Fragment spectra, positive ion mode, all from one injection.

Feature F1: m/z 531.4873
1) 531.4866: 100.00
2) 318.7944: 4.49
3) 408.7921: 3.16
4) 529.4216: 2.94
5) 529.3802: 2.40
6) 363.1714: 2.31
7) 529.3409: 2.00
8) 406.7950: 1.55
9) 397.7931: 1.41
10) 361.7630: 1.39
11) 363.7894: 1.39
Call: The ion is C32H64N2NaO2+. This ion alone may not settle the call. Eluted at 10.7 min.

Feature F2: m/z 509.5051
1) 254.2483: 100.00 <C16H32NO+>
2) 282.2799: 95.02 <C18H36NO+>
3) 299.3060: 19.98 <C18H39N2O+>
4) 310.3099: 19.78 <C20H40NO+>
5) 226.2175: 19.38 <C14H28NO+>
6) 255.2503: 18.93
7) 283.2827: 16.96
8) 253.2652: 14.84 <C16H33N2+>
9) 271.2749: 13.72 <C16H35N2O+>
10) 281.2927: 13.49
11) 243.2424: 4.57 <C14H31N2O+>
12) 311.3167: 4.22
13) 227.2191: 4.00
14) 300.3087: 3.87
15) 509.5081: 3.57 <precursor>
16) 225.2339: 3.10
Call: [M+H]+ of C32H64N2O2; a weak lead is N-[2-(tetradecanoylamino)ethyl]hexadecanamide, CCCCCCCCCCCCCCCC(=O)NCCNC(=O)CCCCCCCCCCCCC or something close to it. Likely class: Fatty Acyls. Eluted at 10.7 min.
Structure candidates for C32H64N2O2 [M+H]+, most likely first: N-[2-(tetradecanoylamino)ethyl]hexadecanamide, CCCCCCCCCCCCCCCC(=O)NCCNC(=O)CCCCCCCCCCCCC 0.50 | other 0.50

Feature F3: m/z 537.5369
1) 282.2786: 100.00 <C18H36NO+>
2) 299.3066: 28.20 <C18H39N2O+>
3) 281.2955: 25.88 <C18H37N2+>
4) 283.2831: 20.54
5) 453.7820: 16.41
6) 408.7905: 15.64
7) 381.7991: 12.26
8) 363.7934: 11.36
9) 318.7897: 10.81
10) 535.3196: 8.84
11) 426.7935: 8.63
12) 397.7883: 7.05
13) 489.8048: 6.28
14) 471.7932: 5.34
15) 300.3089: 4.83
16) 371.1587: 4.57
17) 336.7990: 4.49
18) 409.7838: 4.36
19) 190.9010: 4.06
20) 365.1694: 3.89
21) 223.0613: 3.50
22) 497.2780: 3.42
Call: [M+H]+ of C34H68N2O2; a weak lead is N-[2-(hexadecanoylamino)ethyl]hexadecanamide, CCCCCCCCCCCCCCCC(=O)NCCNC(=O)CCCCCCCCCCCCCCC or something close to it. Likely class: Fatty Acyls. This scan alone may not settle the call. Eluted at 10.7 min.
Structure candidates for C34H68N2O2 [M+H]+, most likely first: N-[2-(hexadecanoylamino)ethyl]hexadecanamide, CCCCCCCCCCCCCCCC(=O)NCCNC(=O)CCCCCCCCCCCCCCC 0.68 | other 0.32

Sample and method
Source: Acinonyx jubatus
Mass spectrometer: maXis
Project: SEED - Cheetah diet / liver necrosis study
